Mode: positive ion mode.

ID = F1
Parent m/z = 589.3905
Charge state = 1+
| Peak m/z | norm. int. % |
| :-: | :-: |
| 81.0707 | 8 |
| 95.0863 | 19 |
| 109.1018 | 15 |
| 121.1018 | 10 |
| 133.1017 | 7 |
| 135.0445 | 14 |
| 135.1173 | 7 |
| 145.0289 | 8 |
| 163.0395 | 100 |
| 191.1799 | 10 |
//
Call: Small ions: 135.1173 C10H15+, 109.1018 C8H13+. Retention 494 s.

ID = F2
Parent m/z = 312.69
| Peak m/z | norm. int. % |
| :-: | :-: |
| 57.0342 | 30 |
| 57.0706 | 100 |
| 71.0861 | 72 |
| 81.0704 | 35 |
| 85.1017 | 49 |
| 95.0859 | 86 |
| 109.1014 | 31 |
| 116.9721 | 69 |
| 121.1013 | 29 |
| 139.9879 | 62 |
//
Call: Small ions: 109.1014 C8H13+, 95.0859 C7H11+, 85.1017 C6H13+, 81.0704 C6H9+, 71.0861 C5H11+. Retention 447 s.

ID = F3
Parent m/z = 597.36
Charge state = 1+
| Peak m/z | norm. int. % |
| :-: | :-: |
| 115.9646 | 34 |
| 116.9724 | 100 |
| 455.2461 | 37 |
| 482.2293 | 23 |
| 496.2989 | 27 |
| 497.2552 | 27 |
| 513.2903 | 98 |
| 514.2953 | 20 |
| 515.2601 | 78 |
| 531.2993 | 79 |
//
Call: No confident match or formula. Retention 458 s.

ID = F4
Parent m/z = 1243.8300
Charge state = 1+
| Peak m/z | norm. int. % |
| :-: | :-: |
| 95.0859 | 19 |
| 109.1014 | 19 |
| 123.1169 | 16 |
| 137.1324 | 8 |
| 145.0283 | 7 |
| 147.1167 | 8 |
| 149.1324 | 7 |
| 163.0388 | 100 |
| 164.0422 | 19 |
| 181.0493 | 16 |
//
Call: Small ions: 149.1324 C11H17+, 147.1167 C11H15+, 137.1324 C10H17+, 123.1169 C9H15+, 109.1014 C8H13+, 95.0859 C7H11+. Retention 466 s.

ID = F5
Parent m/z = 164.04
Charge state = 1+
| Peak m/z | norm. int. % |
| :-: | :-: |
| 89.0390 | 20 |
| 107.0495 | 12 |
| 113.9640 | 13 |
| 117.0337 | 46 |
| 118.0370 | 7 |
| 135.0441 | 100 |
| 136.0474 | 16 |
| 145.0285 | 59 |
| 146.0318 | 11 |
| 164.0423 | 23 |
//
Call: Small ions: 89.0390 C7H5+. Retention 466 s.

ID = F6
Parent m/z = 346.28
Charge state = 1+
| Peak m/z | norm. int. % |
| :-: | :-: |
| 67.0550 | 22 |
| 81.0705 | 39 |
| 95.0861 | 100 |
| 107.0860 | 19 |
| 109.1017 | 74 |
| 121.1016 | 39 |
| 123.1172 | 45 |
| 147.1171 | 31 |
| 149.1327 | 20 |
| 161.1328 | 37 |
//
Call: Small ions: 123.1172 C9H15+, 109.1017 C8H13+, 107.0860 C8H11+, 95.0861 C7H11+, 81.0705 C6H9+. Retention 459 s.

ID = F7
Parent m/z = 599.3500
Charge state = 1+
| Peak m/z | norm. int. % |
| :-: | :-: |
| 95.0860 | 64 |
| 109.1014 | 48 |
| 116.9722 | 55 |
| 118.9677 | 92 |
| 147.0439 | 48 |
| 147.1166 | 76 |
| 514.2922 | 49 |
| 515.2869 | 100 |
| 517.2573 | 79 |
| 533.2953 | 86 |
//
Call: Small ions: 147.1166 C11H15+, 109.1014 C8H13+, 95.0860 C7H11+. Retention 460 s.

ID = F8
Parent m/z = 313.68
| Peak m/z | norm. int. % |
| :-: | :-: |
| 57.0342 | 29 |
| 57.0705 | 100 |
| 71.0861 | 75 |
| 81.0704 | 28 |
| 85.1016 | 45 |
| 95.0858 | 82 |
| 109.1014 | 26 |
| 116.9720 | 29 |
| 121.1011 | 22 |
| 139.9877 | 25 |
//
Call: Small ions: 109.1014 C8H13+, 95.0858 C7H11+, 85.1016 C6H13+, 81.0704 C6H9+, 71.0861 C5H11+. Retention 447 s.

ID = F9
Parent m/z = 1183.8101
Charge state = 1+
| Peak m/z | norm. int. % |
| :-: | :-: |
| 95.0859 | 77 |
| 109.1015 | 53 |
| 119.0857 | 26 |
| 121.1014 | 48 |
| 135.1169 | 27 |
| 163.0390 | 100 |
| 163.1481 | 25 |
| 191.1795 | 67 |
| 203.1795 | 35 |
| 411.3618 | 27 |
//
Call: Small ions: 163.1481 C12H19+, 135.1169 C10H15+, 119.0857 C9H11+, 109.1015 C8H13+, 95.0859 C7H11+. Retention 496 s.

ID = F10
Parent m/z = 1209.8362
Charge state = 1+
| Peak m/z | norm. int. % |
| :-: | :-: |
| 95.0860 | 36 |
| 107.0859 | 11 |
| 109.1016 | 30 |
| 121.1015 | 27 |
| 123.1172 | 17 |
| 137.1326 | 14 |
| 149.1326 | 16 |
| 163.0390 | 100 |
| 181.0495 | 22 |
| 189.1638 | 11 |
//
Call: Small ions: 149.1326 C11H17+, 137.1326 C10H17+, 123.1172 C9H15+, 109.1016 C8H13+, 107.0859 C8H11+, 95.0860 C7H11+. Retention 500 s.

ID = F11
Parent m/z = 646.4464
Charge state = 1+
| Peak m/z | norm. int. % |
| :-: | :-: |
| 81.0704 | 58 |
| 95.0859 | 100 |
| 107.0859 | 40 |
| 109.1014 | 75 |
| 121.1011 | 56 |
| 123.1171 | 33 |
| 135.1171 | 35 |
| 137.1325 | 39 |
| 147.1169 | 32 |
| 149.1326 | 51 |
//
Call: Small ions: 149.1326 C11H17+, 147.1169 C11H15+, 137.1325 C10H17+, 135.1171 C10H15+, 123.1171 C9H15+, 109.1014 C8H13+, 107.0859 C8H11+, 95.0859 C7H11+, 81.0704 C6H9+. Retention 497 s.

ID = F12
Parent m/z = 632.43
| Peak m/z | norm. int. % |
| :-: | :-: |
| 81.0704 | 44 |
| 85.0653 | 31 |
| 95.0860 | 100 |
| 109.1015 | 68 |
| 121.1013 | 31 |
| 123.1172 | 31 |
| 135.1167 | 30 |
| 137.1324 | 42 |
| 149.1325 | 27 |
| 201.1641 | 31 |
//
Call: Small ions: 149.1325 C11H17+, 137.1324 C10H17+, 135.1167 C10H15+, 123.1172 C9H15+, 109.1015 C8H13+, 95.0860 C7H11+, 85.0653 C5H9O+, 81.0704 C6H9+. Retention 491 s.

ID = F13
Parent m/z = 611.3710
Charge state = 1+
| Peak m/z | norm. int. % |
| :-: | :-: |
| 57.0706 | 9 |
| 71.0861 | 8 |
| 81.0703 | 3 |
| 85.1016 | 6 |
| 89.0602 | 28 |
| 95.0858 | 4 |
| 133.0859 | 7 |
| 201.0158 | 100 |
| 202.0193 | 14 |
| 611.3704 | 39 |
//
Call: Small ions: 89.0602 C4H9O2+, 85.1016 C6H13+, 71.0861 C5H11+. Often a marker: 89.0602 (polyethylene glycol unit); isomers are possible. Retention 497 s.

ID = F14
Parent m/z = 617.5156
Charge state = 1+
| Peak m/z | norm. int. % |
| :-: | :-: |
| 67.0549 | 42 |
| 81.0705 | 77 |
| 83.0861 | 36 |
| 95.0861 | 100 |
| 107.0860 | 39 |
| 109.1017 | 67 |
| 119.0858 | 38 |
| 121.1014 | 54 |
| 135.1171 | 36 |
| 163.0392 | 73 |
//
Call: Small ions: 135.1171 C10H15+, 119.0858 C9H11+, 109.1017 C8H13+, 107.0860 C8H11+, 95.0861 C7H11+, 83.0861 C6H11+, 81.0705 C6H9+. Retention 505 s.

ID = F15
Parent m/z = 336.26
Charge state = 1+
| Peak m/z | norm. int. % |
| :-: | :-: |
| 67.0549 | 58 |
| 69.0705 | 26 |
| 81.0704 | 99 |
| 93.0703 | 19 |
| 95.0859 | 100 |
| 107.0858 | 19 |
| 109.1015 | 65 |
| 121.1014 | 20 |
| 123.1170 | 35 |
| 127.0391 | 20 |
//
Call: Best ion formula, uncertain: C21H35O3+. The selected precursor is its M+1 isotope peak. Retention 408 s.

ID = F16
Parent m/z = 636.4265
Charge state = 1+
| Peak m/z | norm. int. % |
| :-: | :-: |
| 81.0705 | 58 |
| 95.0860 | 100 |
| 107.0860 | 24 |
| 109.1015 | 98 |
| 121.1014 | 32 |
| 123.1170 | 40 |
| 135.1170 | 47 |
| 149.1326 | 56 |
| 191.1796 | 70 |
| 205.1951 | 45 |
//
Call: Small ions: 149.1326 C11H17+, 135.1170 C10H15+, 123.1170 C9H15+, 109.1015 C8H13+, 107.0860 C8H11+, 95.0860 C7H11+, 81.0705 C6H9+. Retention 467 s.

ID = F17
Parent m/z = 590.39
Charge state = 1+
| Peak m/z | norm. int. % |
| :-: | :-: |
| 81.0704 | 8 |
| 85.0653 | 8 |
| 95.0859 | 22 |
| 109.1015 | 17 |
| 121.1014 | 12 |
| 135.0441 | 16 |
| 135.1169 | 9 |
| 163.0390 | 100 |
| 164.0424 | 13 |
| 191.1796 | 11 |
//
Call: Small ions: 135.1169 C10H15+, 109.1015 C8H13+, 95.0859 C7H11+, 85.0653 C5H9O+, 81.0704 C6H9+. Retention 496 s.

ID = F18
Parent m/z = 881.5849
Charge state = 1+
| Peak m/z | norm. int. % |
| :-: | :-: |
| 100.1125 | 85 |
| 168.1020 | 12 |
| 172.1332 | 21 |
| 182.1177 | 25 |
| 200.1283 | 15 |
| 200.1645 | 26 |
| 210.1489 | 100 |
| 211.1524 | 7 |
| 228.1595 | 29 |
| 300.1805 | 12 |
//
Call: Small ions: 172.1332 C9H18NO2+, 100.1125 C6H14N+. Retention 435 s.

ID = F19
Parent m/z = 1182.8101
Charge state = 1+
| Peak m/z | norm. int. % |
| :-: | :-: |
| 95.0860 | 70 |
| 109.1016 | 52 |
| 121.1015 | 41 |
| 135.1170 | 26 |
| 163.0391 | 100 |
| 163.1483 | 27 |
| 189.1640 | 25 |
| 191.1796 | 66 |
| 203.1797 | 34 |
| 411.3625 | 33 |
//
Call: Small ions: 163.1483 C12H19+, 135.1170 C10H15+, 109.1016 C8H13+, 95.0860 C7H11+. Retention 495 s.

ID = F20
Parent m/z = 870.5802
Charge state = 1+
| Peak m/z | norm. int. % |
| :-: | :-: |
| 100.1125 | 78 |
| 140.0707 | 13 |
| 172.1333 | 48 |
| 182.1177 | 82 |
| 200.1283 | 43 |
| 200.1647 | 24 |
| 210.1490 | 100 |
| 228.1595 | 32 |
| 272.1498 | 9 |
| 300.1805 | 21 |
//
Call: Small ions: 172.1333 C9H18NO2+, 140.0707 C7H10NO2+, 100.1125 C6H14N+. Retention 416 s.

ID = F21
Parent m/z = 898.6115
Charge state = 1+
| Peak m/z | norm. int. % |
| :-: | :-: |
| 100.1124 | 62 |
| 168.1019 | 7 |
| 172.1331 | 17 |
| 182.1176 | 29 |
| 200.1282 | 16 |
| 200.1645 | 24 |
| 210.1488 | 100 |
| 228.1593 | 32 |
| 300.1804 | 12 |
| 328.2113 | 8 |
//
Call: Small ions: 172.1331 C9H18NO2+, 100.1124 C6H14N+. Retention 435 s.

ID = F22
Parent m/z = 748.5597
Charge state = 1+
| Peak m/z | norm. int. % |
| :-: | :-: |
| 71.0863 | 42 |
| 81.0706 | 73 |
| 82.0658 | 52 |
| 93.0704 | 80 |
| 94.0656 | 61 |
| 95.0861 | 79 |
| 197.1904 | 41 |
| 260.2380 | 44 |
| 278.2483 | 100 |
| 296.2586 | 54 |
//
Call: Small ions: 95.0861 C7H11+, 94.0656 C6H8N+, 93.0704 C7H9+. Retention 454 s.

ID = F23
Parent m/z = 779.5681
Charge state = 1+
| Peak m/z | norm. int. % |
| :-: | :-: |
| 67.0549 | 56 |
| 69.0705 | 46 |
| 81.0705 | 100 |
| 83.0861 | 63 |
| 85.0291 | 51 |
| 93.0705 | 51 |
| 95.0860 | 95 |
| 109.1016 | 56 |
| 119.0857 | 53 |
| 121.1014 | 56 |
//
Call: Small ions: 119.0857 C9H11+, 109.1016 C8H13+, 95.0860 C7H11+, 93.0705 C7H9+, 85.0291 C4H5O2+, 83.0861 C6H11+, 81.0705 C6H9+, 69.0705 C5H9+. Retention 455 s.

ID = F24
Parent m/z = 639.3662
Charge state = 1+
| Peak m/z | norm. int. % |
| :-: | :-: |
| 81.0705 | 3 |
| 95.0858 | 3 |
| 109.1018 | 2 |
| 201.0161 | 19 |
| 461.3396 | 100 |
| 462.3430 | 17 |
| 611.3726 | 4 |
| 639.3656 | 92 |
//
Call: Unassigned. Retention 460 s.

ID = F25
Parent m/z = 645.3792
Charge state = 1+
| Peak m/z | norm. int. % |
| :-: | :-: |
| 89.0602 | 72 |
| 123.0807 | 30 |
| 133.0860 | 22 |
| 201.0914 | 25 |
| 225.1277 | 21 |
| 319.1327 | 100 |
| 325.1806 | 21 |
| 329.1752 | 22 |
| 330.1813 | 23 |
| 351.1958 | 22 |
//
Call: Small ions: 123.0807 C8H11O+, 89.0602 C4H9O2+. Often a marker: 89.0602 (polyethylene glycol unit); isomers are possible. Retention 400 s.

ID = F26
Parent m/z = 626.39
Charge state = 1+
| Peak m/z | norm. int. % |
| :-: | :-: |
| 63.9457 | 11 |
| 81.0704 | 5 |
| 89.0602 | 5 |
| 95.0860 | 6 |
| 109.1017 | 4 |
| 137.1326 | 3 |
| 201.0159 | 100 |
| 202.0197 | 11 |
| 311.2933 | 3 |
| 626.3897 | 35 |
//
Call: Small ions: 95.0860 C7H11+, 89.0602 C4H9O2+. Retention 501 s.

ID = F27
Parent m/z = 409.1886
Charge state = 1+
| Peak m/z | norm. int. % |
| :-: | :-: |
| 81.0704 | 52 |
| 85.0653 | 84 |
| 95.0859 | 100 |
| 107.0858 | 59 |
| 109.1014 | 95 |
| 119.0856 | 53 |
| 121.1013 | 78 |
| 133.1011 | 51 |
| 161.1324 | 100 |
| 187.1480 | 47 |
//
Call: Small ions: 161.1324 C12H17+, 119.0856 C9H11+, 109.1014 C8H13+, 107.0858 C8H11+, 95.0859 C7H11+, 85.0653 C5H9O+, 81.0704 C6H9+. Retention 408 s.

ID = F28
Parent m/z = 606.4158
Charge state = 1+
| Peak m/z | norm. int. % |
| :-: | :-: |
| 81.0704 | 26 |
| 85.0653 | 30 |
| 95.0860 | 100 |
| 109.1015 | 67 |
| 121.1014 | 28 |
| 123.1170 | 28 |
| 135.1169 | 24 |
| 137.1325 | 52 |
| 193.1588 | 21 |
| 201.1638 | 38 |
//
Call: Small ions: 137.1325 C10H17+, 135.1169 C10H15+, 123.1170 C9H15+, 109.1015 C8H13+, 95.0860 C7H11+, 85.0653 C5H9O+, 81.0704 C6H9+. Retention 491 s.

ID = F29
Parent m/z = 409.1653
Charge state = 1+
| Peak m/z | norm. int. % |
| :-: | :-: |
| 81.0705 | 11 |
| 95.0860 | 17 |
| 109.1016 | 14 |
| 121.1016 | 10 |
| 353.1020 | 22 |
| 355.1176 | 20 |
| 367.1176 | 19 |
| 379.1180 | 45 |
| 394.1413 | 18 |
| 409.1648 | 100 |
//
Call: Small ions: 109.1016 C8H13+, 95.0860 C7H11+, 81.0705 C6H9+. Retention 419 s.

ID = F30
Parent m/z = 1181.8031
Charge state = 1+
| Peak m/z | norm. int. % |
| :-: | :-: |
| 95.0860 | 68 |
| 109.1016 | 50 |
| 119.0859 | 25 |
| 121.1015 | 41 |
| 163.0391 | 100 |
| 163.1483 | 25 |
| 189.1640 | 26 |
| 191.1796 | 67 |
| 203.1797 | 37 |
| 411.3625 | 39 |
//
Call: Small ions: 163.1483 C12H19+, 119.0859 C9H11+, 109.1016 C8H13+, 95.0860 C7H11+. Retention 495 s.

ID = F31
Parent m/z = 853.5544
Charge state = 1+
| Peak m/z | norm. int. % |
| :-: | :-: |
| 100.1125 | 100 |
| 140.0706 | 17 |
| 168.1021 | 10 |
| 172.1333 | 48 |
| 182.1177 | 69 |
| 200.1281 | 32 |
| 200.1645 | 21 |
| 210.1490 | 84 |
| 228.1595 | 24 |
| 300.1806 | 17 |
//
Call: Small ions: 172.1333 C9H18NO2+, 140.0706 C7H10NO2+, 100.1125 C6H14N+. Retention 416 s.

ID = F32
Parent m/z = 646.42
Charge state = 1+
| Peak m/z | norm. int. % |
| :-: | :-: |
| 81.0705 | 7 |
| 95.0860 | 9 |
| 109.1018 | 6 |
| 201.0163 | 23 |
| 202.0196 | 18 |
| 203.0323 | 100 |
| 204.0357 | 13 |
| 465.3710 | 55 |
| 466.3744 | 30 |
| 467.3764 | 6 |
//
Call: Small ions: 109.1018 C8H13+, 95.0860 C7H11+, 81.0705 C6H9+. Retention 474 s.

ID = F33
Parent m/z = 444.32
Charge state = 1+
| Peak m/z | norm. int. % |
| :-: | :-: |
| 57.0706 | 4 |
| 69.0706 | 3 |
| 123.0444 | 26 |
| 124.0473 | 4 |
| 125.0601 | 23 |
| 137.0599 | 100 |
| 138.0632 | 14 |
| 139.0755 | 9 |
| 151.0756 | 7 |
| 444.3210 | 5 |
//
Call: Ion C28H43O4+, likely [M+H]+ of C28H42O4; structure open. The selected precursor is its M+1 isotope peak. Retention 440 s.

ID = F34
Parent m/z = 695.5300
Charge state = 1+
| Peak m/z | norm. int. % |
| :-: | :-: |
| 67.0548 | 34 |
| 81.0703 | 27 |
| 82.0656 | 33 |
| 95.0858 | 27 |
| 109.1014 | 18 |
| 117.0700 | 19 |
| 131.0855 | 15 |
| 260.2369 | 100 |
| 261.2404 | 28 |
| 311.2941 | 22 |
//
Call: Probably HexCer 34:4;O2, C40H71NO8, as [M+H]+. The selected precursor is its M+1 isotope peak. Retention 479 s.

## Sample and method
Organism or sample type: Euphorbiaceae
MS platform: Q-Exactive Plus
Preparation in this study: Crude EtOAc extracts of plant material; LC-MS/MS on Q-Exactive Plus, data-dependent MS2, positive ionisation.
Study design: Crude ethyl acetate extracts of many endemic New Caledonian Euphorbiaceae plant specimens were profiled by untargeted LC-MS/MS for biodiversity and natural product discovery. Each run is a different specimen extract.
Method: Q-Exactive Plus, ddMS2, positive mode
Setting: New Caledonia
Extract: ethyl acetate
Material: plant crude extract
Data set: New Caledonian Euphorbiaceae part2
